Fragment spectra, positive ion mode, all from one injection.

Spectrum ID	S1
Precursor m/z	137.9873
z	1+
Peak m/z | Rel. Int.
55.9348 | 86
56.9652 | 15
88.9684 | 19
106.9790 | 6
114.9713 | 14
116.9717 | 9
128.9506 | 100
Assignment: Likely inorganic or metal-containing ion. (p = 0.80). Retention time: 10 s.

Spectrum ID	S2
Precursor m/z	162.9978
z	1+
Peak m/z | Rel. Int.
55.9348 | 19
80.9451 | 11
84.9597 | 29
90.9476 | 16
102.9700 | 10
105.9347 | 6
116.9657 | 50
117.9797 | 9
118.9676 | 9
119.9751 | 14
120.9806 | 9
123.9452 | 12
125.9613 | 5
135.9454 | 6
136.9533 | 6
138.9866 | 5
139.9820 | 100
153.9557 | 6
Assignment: Likely inorganic or metal-containing ion. (p = 0.80). Retention time: 11 s.

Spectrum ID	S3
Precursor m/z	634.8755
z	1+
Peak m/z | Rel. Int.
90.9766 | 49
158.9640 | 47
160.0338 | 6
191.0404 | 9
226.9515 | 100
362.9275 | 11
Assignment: Likely inorganic or metal-containing ion. (p = 0.80). Retention time: 17 s.

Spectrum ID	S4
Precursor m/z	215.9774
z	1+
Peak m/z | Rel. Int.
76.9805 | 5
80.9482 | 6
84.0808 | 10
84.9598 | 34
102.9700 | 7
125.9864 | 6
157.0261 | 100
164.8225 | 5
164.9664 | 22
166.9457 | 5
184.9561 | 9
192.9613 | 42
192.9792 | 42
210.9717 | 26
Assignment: Likely inorganic or metal-containing ion. (p = 0.80). Retention time: 13 s.

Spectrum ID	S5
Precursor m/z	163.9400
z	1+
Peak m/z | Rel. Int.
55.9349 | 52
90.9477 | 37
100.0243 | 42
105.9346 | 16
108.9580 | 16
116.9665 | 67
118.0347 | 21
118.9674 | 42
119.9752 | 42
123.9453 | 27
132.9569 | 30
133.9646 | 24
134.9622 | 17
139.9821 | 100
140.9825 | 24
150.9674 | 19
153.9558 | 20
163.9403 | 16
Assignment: Likely inorganic or metal-containing ion. (p = 0.80). Retention time: 12 s.

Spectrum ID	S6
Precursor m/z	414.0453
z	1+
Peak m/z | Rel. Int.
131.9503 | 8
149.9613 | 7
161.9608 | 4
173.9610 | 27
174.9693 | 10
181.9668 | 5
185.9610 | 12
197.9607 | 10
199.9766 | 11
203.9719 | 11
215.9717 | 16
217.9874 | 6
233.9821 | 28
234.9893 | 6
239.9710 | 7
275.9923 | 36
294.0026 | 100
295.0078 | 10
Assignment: Likely inorganic or metal-containing ion. (p = 0.80). Retention time: 20 s.

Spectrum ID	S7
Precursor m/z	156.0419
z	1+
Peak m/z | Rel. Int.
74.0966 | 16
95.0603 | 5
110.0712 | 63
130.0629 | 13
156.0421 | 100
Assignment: Likely inorganic or metal-containing ion. A better scan would help confirm this. (p = 0.78). Retention time: 17 s.

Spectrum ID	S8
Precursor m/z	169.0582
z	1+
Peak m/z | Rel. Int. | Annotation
61.0401 | 5 | 
84.9598 | 5 | 
109.0759 | 5 | 
116.9858 | 6 | 
123.9655 | 6 | 
124.0368 | 7 | C4H7NNaO2+ loss of CH3NO
124.0868 | 7 | 
128.0193 | 5 | 
128.9711 | 6 | 
134.9967 | 4 | 
146.9815 | 18 | 
147.0251 | 6 | 
151.0477 | 100 | C5H8N2NaO2+ loss of H2O
152.0318 | 39 | C5H7NNaO3+ loss of NH3
169.0588 | 12 | C5H10N2NaO3+ (precursor)
Assignment: [M+Na]+ of C5H10N2O3; best candidate, uncertain: Glutamine, NC(=O)CCC(N)C(=O)O. (p = 0.60). Retention time: 19 s.
Structure candidates for C5H10N2O3 [M+Na]+, most likely first: Glutamine, NC(=O)CCC(N)C(=O)O, p=0.60; Isoglutamine, NC(=O)C(N)CCC(=O)O, p=0.06; none of these, p=0.34

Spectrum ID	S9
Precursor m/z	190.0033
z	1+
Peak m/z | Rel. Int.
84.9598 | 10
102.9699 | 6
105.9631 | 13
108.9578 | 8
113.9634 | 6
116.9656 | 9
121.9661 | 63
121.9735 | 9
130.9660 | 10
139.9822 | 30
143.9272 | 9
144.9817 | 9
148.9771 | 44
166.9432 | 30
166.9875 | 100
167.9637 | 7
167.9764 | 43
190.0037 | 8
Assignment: Likely inorganic or metal-containing ion. (p = 0.80). Retention time: 10 s.

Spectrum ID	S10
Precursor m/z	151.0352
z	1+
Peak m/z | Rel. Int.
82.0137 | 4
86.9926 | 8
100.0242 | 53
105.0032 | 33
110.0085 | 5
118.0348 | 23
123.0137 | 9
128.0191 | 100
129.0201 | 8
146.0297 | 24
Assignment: Probably not a sample metabolite as such: magnesium adduct ion, MgC5H7N2O2+. (p = 0.79). Retention time: 13 s.

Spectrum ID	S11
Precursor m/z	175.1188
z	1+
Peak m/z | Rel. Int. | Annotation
60.0560 | 35 | 
70.0654 | 100 | C4H8N+ loss of C2H7N3O2
72.0810 | 7 | C4H10N+ loss of C2H5N3O2
112.0756 | 19 | 
113.0709 | 46 | C5H9N2O+ loss of CH6N2O
114.0548 | 11 | C5H8NO2+ loss of CH7N3
115.0866 | 12 | C5H11N2O+ loss of CH4N2O
116.0705 | 46 | C5H10NO2+ (piece *CCCC(N)C(=O)O)
125.0028 | 16 | 
126.9553 | 19 | 
130.0976 | 14 | C5H12N3O+ loss of CH3NO
132.9578 | 8 | 
133.9498 | 7 | 
144.9661 | 19 | 
151.9606 | 10 | 
158.0924 | 13 | C6H12N3O2+ loss of NH3
159.0764 | 70 | 
175.1189 | 53 | C6H15N4O2+ (precursor)
Assignment: [M+H]+ of C6H14N4O2, probably Arginine, NC(N)=NCCCC(N)C(=O)O. Likely class: Carboxylic acids and derivatives. (p = 0.89). Retention time: 20 s.
Structure candidates for C6H14N4O2 [M+H]+, most likely first: Arginine, NC(N)=NCCCC(N)C(=O)O, p=0.89; none of these, p=0.11

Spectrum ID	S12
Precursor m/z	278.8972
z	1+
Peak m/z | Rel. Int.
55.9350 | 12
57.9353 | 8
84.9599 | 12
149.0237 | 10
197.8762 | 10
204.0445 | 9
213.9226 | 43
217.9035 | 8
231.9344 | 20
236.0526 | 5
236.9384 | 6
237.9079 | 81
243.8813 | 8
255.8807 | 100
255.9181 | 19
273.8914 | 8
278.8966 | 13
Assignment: Likely inorganic or metal-containing ion. (p = 0.80). Retention time: 10 s.

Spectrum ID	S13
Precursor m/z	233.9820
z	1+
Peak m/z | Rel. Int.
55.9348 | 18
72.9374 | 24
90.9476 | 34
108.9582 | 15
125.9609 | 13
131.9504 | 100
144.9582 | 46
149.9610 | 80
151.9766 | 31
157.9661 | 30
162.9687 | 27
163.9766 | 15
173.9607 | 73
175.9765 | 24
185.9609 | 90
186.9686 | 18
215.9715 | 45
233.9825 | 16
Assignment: Likely inorganic or metal-containing ion. (p = 0.80). Retention time: 19 s.

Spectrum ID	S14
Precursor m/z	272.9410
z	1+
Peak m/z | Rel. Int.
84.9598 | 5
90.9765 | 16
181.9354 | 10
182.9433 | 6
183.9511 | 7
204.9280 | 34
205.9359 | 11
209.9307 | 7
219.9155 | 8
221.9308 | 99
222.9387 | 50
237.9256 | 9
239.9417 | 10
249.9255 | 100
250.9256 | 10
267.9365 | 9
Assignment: Likely inorganic or metal-containing ion. (p = 0.80). Retention time: 13 s.

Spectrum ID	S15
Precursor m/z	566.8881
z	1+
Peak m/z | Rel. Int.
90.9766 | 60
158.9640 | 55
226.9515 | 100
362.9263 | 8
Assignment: Likely inorganic or metal-containing ion. (p = 0.80). Retention time: 16 s.

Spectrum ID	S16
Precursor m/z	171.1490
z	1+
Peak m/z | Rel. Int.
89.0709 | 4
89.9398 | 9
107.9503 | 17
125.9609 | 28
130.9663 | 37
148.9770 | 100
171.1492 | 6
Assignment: Best ion formula, uncertain: C9H19N2O+. Some main peaks are unassigned, so the spectrum may be mixed. Retention time: 9 s.

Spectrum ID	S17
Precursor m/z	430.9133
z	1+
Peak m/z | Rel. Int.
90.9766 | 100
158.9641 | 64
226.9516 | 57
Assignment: Probably not a sample metabolite as such: salt cluster ion, C6H6O12Na7+. (p = 0.84). Retention time: 15 s.

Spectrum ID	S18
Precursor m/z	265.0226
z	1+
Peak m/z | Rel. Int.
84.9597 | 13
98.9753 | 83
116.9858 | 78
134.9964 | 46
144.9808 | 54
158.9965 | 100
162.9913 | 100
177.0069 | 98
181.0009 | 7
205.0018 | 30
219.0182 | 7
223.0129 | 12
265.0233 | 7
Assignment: Probably not a sample metabolite as such: calcium adduct ion, CaC7H13O8+. (p = 0.92). Retention time: 19 s.

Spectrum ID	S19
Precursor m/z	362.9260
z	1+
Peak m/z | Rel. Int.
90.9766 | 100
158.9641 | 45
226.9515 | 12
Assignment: Probably not a sample metabolite as such: salt cluster ion, C5H5O10Na6+. (p = 0.94). Retention time: 15 s.

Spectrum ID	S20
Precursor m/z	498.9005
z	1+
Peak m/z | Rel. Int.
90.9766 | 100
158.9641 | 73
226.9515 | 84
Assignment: Probably not a sample metabolite as such: salt cluster ion, C7H3O10F6Na6+. (p = 0.96). Retention time: 16 s.

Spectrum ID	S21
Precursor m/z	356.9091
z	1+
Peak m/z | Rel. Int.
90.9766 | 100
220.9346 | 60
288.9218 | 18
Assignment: Likely inorganic or metal-containing ion. A better scan would help confirm this. (p = 0.78). Retention time: 14 s.

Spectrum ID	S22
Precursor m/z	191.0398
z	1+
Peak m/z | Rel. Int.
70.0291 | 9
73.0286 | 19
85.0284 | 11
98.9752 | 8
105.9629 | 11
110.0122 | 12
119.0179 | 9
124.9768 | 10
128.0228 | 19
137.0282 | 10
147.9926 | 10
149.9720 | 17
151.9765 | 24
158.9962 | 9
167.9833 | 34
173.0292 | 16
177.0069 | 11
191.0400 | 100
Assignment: Neutral losses: H2O to 173.0292. No formula scored well. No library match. Retention time: 19 s.

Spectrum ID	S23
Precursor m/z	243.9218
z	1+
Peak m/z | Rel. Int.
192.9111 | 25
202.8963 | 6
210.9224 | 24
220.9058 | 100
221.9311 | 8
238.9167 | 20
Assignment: Likely inorganic or metal-containing ion. (p = 0.80). Retention time: 9 s.

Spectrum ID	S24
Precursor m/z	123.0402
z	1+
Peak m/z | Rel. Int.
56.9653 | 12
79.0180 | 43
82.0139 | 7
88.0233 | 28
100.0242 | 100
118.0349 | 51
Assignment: Probably not a sample metabolite as such: magnesium adduct ion, MgC4H7N2O+. A better scan would help confirm this. (p = 0.90). Retention time: 14 s.

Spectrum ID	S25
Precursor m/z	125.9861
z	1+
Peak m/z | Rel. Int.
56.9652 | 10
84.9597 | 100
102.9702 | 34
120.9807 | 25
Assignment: Probably not a sample metabolite as such: calcium adduct ion, CaC3H4NO2+. (p = 0.65). Retention time: 12 s.

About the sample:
Source: Homo sapiens
Instrument: Q Exactive
Sample: dose: dilution factor 25; material: serum (NIST SRM 1950); method: Luna 1.6 um C18 PS; extract: 80% ethanol
Title: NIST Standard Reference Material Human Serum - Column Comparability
